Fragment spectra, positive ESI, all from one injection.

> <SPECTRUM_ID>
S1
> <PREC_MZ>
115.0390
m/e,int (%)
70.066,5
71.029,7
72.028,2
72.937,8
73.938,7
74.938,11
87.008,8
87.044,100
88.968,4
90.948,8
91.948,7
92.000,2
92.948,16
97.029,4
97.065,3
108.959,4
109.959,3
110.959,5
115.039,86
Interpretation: Likely formula C5H6O3 ([M+H]+, ion C5H7O3+). (p = 0.83). RT 16.0 min.
Candidates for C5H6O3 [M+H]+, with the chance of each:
- 4-hydroxy-2,3-dihydropyran-6-one, O=C1C=C(O)CCO1 (11%)
- 2,3-dihydro-1,4-dioxepin-5-one, O=C1C=COCCO1 (6%)
- CC1=C(O)C(=O)CO1 (5%)
- other (78%)
Annotated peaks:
- m/z 115.039 precursor
- m/z 87.044 C4H7O2+
- m/z 87.008 C3H3O3+

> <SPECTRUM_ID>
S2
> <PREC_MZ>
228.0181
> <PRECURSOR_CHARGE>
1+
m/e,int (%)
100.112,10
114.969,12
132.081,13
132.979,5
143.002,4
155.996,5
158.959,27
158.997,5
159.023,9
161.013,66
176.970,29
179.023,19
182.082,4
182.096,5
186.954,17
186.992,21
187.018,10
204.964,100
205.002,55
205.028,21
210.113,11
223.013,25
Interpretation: Reads as calcium adduct ion (CaC7H10NO5+). (p = 0.65). RT 15.9 min.

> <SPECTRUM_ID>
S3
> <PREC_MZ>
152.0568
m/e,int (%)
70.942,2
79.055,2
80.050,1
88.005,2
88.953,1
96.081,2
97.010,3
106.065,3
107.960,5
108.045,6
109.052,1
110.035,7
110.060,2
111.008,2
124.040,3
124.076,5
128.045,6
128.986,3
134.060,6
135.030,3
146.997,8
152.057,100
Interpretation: Composition C5H6N5O+; not identified further. RT 15.9 min.

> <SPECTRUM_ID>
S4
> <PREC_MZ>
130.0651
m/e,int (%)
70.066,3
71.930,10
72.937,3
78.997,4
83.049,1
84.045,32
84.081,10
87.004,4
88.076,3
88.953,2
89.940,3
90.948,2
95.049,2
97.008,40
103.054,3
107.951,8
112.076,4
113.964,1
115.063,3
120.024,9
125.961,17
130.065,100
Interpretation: Tentative composition C9H8N+. A better scan would help confirm this. RT 16.0 min.

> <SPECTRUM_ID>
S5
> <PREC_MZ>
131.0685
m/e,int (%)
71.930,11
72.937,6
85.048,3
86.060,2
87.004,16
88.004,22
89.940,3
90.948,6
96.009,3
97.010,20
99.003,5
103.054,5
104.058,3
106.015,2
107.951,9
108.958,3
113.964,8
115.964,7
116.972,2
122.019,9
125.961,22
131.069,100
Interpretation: Mass differences fit HCN to 104.058. Low-mass fragments fit 86.060 C4H8NO+. RT 15.7 min.

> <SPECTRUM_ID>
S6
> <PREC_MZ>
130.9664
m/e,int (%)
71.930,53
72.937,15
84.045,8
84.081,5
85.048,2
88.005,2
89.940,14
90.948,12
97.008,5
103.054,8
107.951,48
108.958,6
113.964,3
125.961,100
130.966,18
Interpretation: Reads as inorganic or metal-containing ion. (p = 0.80). RT 16.0 min.

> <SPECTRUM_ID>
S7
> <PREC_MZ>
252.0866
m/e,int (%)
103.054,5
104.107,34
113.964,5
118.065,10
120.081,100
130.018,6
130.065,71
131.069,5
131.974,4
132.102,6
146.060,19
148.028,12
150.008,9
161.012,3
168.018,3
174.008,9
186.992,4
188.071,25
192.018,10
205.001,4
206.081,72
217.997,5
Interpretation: [M+H]+ of C12H13NO5; best candidate, uncertain: n-carboxyacetyl-d-phenylalanine, O=C(O)CC(=O)NC(Cc1ccccc1)C(=O)O. (p = 0.69). RT 15.8 min.
Candidates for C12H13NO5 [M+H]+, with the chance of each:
- n-carboxyacetyl-d-phenylalanine, O=C(O)CC(=O)NC(Cc1ccccc1)C(=O)O (69%)
- other (31%)
Annotated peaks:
- m/z 206.081 C11H12NO3+
- m/z 188.071 C11H10NO2+
- m/z 146.060 C9H8NO+
- m/z 130.065 C9H8N+
- m/z 120.081 C8H10N+
- m/z 118.065 C8H8N+
- m/z 103.054 C8H7+

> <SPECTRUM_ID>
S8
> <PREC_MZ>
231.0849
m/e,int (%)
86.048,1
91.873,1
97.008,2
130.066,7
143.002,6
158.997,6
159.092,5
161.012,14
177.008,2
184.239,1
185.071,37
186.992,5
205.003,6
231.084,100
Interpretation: Reads as inorganic or metal-containing ion. A better scan would help confirm this. (p = 0.52). RT 15.8 min.

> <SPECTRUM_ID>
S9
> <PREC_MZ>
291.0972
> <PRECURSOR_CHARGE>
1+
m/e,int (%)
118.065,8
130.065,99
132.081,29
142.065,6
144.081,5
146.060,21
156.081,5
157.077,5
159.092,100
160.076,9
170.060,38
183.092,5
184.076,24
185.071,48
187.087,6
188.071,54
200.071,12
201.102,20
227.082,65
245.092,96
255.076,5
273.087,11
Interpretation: [M+H]+ of C14H14N2O5; best candidate, uncertain: Malonyltryptophan, O=C(O)CC(=O)NC(Cc1c[nH]c2ccccc12)C(=O)O. Class: Carboxylic acids and derivatives. (p = 0.52). RT 15.9 min.
Candidates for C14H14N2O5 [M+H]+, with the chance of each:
- Malonyltryptophan, O=C(O)CC(=O)NC(Cc1c[nH]c2ccccc12)C(=O)O (52%)
- other (48%)
Annotated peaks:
- m/z 273.087 C14H13N2O4+
- m/z 255.076 C14H11N2O3+
- m/z 245.092 C13H13N2O3+
- m/z 227.082 C13H11N2O2+
- m/z 201.102 C12H13N2O+
- m/z 200.071 C12H10NO2+
- m/z 188.071 C11H10NO2+
- m/z 187.087 C11H11N2O+
- m/z 185.071 C11H9N2O+
- m/z 184.076 C12H10NO+
- m/z 183.092 C12H11N2+
- m/z 170.060 C11H8NO+
- m/z 160.076 C10H10NO+
- m/z 159.092 C10H11N2+
- m/z 157.077 C10H9N2+
- m/z 156.081 C11H10N+
- m/z 146.060 C9H8NO+
- m/z 144.081 C10H10N+
- m/z 142.065 C10H8N+
- m/z 132.081 C9H10N+
- m/z 130.065 C9H8N+
- m/z 118.065 C8H8N+

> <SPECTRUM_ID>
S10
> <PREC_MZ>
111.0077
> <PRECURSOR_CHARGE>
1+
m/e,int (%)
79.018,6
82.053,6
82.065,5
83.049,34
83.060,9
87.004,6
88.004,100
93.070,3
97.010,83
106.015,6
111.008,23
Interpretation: Composition C5H3O3+; not identified further. May be an in-source fragment. Much of the strong signal is not assigned to this ion. RT 16.0 min.

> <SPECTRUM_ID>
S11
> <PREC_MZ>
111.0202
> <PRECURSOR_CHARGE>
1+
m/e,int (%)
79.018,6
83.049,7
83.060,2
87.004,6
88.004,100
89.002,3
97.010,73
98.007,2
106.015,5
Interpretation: No confident match or formula. RT 15.7 min.

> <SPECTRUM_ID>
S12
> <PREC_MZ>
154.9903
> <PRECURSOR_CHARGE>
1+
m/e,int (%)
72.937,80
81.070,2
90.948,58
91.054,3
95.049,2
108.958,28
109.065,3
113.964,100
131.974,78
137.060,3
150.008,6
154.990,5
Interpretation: Reads as inorganic or metal-containing ion. (p = 0.80). RT 15.9 min.

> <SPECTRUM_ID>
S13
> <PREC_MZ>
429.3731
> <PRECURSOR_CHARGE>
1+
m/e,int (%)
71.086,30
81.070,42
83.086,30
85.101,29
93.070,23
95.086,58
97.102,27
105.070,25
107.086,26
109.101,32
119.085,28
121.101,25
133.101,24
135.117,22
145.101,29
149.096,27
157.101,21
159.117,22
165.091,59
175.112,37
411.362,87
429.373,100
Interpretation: [M+H]+ of C29H48O2; a weak lead is CCC(CCC(C)C1CCC2C3C(=O)C=C4CC(O)CCC4(C)C3CCC12C)C(C)C or something close to it. (p = 0.51). RT 15.7 min.
Candidates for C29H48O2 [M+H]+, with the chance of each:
- CCC(CCC(C)C1CCC2C3C(=O)C=C4CC(O)CCC4(C)C3CCC12C)C(C)C (21%)
- Stigmastane-3,6-dione, CCC(CCC(C)C1CCC2C3CC(=O)C4CC(=O)CCC4(C)C3CCC12C)C(C)C (5%)
- CCC(CCC(C)C1CCC2C3C(C=O)=C4CC(O)CCC4(C)C3CCC12C)C(C)C (5%)
- CCC(CCC(C)C1CCC2C3C(=O)C(=O)C4CCCCC4(C)C3CCC12C)C(C)C (4%)
- CC(C)C(CCO)CCC(C)C1CCC2C3C(=O)C=C4CCCCC4(C)C3CCC12C (3%)
- other (62%)
Annotated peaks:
- m/z 429.373 precursor
- m/z 411.362 C29H47O+
- m/z 175.112 C12H15O+
- m/z 165.091 C10H13O2+
- m/z 159.117 C12H15+
- m/z 157.101 C12H13+
- m/z 149.096 C10H13O+
- m/z 145.101 C11H13+
- m/z 135.117 C10H15+
- m/z 133.101 C10H13+
- m/z 121.101 C9H13+
- m/z 119.085 C9H11+
- m/z 109.101 C8H13+
- m/z 107.086 C8H11+
- m/z 105.070 C8H9+
- m/z 97.102 C7H13+
- m/z 95.086 C7H11+
- m/z 93.070 C7H9+
- m/z 85.101 C6H13+
- m/z 83.086 C6H11+
- m/z 81.070 C6H9+
- m/z 71.086 C5H11+

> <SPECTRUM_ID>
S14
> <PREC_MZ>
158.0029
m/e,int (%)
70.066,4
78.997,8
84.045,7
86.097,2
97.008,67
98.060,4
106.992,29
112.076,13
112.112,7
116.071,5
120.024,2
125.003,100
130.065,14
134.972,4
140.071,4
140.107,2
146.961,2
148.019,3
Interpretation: No annotation. RT 15.9 min.

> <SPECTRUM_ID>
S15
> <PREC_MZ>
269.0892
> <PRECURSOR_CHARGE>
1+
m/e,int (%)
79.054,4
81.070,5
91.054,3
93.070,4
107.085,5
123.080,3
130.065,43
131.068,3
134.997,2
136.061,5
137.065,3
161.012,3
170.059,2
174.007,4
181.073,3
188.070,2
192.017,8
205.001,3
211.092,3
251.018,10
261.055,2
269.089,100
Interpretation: Tentative composition C13H14N2NaO3+. May be an in-source fragment. (p = 0.77). RT 15.8 min.
Annotated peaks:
- m/z 269.089 precursor
- m/z 188.070 C11H10NO2+
- m/z 170.059 C11H8NO+
- m/z 130.065 C9H8N+
- m/z 123.080 C8H11O+
- m/z 107.085 C8H11+
- m/z 93.070 C7H9+
- m/z 91.054 C7H7+
- m/z 81.070 C6H9+
- m/z 79.054 C6H7+

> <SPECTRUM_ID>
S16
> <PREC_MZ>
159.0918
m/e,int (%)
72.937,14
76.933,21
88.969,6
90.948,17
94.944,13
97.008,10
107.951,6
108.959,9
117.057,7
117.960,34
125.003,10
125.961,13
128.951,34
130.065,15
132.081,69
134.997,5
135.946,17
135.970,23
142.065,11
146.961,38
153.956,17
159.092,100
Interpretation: Composition C10H11N2+; not identified further. Much of the strong signal is not assigned to this ion. RT 15.8 min.

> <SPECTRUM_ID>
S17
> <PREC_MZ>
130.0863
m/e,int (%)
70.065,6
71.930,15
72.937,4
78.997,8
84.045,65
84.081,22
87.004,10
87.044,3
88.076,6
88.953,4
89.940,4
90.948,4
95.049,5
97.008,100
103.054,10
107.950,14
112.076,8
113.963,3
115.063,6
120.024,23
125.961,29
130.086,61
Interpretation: Likely formula C6H11NO2 ([M+H]+, ion C6H12NO2+). RT 15.9 min.

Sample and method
Species: Solanum lycopersicum
Instrument: Q Exactive
Preparation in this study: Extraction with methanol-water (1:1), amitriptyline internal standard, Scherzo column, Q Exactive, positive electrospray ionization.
Study design: Untargeted LC-MS profiling of tomato (Solanum lycopersicum) tissues, seedlings, soil and endophytic fungi (Ampelomyces, Penicillium). The design compares plant parts and seedling stages.
Method: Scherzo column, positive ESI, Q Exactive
Extract: methanol-water (1:1)
Material: Mesocarp
Title: Tomato Endophyte Positive Mode
MassIVE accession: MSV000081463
